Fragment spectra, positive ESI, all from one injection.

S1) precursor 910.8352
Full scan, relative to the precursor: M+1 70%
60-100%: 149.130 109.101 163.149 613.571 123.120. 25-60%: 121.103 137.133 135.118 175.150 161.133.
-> Small ions: 163.149 C12H19+, 161.133 C12H17+, 137.133 C10H17+, 135.118 C10H15+, 109.101 C8H13+. RT = 10.1 min CE 20.

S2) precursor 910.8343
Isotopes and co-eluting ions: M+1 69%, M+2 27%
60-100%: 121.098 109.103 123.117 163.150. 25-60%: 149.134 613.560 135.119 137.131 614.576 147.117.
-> Small ions: 147.117 C11H15+, 123.117 C9H15+. RT = 10.1 min CE 20.

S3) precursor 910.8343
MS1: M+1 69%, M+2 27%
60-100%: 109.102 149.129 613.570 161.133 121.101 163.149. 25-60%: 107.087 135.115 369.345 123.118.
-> Ion formula probably C63H108NO2+. RT = 10.1 min CE 20.

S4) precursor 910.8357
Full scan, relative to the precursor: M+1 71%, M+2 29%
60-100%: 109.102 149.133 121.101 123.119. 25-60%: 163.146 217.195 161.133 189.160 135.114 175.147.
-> Small ions: 161.133 C12H17+, 149.133 C11H17+, 121.101 C9H13+. RT = 10.1 min CE 20.

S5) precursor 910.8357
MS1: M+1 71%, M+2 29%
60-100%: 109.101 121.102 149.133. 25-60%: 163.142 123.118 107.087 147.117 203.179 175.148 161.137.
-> Ion formula probably C63H108NO2+. RT = 10.1 min CE 20.
Possible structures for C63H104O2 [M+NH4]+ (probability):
- CCCCCC=CCC=CCCCCCCCC(=O)OCC=C(C)CCC=C(C)CCC=C(C)CCC=C(C)CCC=C(C)CCC=C(C)CCC=C(C)CCC=C(C)CCC=C(C)C (in silico): 0.10
- none of these: 0.90
Assigned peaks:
- 109.101 C8H13+
- 121.102 C9H13+
- 123.118 C9H15+
- 147.117 C11H15+
- 149.133 C11H17+
- 175.148 C13H19+
- 203.179 C15H23+

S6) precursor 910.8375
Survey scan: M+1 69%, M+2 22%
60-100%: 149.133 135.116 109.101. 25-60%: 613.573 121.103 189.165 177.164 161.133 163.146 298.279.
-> Small ions: 161.133 C12H17+, 149.133 C11H17+, 109.101 C8H13+. RT = 10.2 min CE 20.

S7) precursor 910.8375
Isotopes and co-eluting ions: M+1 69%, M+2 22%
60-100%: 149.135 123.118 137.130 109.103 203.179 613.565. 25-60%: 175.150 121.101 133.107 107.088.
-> Small ions: 123.118 C9H15+, 121.101 C9H13+. RT = 10.2 min CE 20.

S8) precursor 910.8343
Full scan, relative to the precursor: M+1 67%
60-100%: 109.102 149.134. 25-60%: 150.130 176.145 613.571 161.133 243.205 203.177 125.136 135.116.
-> Small ions: 161.133 C12H17+, 109.102 C8H13+. RT = 10.2 min CE 20.

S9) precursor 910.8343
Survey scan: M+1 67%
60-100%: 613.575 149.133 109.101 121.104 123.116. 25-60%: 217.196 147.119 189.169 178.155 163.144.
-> Small ions: 149.133 C11H17+, 109.101 C8H13+. RT = 10.2 min CE 20.

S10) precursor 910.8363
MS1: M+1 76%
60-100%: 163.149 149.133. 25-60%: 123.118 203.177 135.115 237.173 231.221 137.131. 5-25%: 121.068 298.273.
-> Small ions: 149.133 C11H17+, 123.118 C9H15+. RT = 10.2 min CE 20.

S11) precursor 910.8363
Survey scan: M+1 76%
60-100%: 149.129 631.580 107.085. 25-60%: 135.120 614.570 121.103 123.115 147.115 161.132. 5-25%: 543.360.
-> Small ions: 161.132 C12H17+, 107.085 C8H11+. RT = 10.2 min CE 20.

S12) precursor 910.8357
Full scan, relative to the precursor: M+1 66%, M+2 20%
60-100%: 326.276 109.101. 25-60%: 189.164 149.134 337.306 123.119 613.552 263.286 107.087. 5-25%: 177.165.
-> Small ions: 109.101 C8H13+. RT = 10.2 min CE 20.

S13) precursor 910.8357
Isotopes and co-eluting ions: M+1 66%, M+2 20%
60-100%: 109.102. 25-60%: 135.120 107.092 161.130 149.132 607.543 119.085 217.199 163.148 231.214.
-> Small ions: 163.148 C12H19+, 119.085 C9H11+, 109.102 C8H13+. RT = 10.2 min CE 20.

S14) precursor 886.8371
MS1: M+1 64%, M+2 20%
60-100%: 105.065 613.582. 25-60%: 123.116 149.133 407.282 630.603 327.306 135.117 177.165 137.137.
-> Small ions: 149.133 C11H17+, 135.117 C10H15+, 123.116 C9H15+, 105.065 C3H9N2O2+. RT = 10.4 min CE 20.

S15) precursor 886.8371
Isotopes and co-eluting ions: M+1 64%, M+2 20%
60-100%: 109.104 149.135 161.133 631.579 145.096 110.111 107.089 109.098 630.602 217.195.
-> Small ions: 161.133 C12H17+. RT = 10.4 min CE 20.

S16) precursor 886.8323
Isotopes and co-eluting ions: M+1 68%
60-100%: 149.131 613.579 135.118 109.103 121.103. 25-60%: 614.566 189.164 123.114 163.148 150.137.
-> Small ions: 163.148 C12H19+. RT = 10.4 min CE 20.

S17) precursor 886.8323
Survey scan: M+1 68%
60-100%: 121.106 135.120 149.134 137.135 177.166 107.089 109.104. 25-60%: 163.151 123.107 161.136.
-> No confident match or formula. RT = 10.4 min CE 20.

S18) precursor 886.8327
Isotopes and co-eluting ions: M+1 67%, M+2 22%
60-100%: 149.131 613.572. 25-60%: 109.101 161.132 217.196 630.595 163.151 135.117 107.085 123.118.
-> Small ions: 135.117 C10H15+, 123.118 C9H15+, 109.101 C8H13+, 107.085 C8H11+. RT = 10.4 min CE 20.

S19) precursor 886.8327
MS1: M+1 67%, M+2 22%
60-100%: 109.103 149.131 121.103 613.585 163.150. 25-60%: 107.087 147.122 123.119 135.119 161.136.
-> No annotation. RT = 10.4 min CE 20.

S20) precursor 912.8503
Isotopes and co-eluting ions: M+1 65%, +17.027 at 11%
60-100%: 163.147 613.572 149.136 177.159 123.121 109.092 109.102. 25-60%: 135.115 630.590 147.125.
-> Ion formula probably C63H110NO2+. Some main peaks are unassigned, so the spectrum may be mixed. RT = 10.4 min CE 20.

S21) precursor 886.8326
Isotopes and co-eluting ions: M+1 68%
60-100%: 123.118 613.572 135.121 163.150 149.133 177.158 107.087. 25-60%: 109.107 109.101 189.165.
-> Small ions: 149.133 C11H17+, 109.101 C8H13+. RT = 10.4 min CE 20.

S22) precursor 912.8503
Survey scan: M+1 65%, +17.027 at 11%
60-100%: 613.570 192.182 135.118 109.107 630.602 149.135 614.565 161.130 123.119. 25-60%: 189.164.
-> Ion formula probably C63H110NO2+. Some main peaks are unassigned, so the spectrum may be mixed. RT = 10.4 min CE 20.

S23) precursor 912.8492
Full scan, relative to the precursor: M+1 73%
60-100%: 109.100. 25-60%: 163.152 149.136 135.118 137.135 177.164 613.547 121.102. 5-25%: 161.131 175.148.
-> Ion formula probably C63H110NO2+. Some main peaks are unassigned, so the spectrum may be mixed. RT = 10.5 min CE 20.

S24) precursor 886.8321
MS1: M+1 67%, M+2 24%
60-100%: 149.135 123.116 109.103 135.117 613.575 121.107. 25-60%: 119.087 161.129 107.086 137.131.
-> Small ions: 135.117 C10H15+, 107.086 C8H11+. RT = 10.5 min CE 20.

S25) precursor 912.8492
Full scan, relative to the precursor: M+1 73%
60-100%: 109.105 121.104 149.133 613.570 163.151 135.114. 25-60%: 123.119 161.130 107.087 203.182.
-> Ion formula probably C63H110NO2+. Some main peaks are unassigned, so the spectrum may be mixed. RT = 10.5 min CE 20.

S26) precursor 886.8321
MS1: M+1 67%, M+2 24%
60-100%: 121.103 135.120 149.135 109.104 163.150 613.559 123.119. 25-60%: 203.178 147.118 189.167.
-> Small ions: 147.118 C11H15+. RT = 10.5 min CE 20.

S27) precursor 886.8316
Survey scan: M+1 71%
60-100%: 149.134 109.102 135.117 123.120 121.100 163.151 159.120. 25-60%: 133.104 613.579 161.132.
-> Small ions: 149.134 C11H17+, 135.117 C10H15+, 109.102 C8H13+. RT = 10.5 min CE 20.

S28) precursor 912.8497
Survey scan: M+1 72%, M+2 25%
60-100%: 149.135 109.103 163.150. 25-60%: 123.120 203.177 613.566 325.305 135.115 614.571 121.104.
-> Unassigned. RT = 10.5 min CE 20.

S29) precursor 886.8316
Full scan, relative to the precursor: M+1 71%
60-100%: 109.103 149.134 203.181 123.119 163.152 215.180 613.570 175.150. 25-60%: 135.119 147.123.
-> Unassigned. RT = 10.5 min CE 20.

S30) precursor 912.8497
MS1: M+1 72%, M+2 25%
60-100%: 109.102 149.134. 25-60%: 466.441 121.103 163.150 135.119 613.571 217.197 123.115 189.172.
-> Ion formula probably C63H110NO2+. RT = 10.5 min CE 20.

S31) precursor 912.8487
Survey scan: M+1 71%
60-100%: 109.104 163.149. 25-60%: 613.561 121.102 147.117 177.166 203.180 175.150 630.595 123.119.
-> Small ions: 163.149 C12H19+, 147.117 C11H15+, 121.102 C9H13+. RT = 10.5 min CE 20.

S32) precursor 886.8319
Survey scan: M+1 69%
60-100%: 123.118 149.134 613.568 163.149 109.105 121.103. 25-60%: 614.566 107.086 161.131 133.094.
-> Small ions: 107.086 C8H11+. RT = 10.5 min CE 20.

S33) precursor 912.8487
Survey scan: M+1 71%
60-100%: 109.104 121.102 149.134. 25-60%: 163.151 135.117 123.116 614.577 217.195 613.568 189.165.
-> Ion formula probably C63H110NO2+. RT = 10.5 min CE 20.

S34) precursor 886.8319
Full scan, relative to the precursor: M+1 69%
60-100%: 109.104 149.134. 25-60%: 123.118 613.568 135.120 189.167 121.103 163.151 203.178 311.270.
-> Small ions: 123.118 C9H15+. RT = 10.5 min CE 20.

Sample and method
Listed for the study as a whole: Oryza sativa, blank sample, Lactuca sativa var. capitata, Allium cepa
Instrument: Waters Xevo G2 Q-Tof
This injection: organism: Ananas comosus; tissue: vegetative shoot apex, leaf
Data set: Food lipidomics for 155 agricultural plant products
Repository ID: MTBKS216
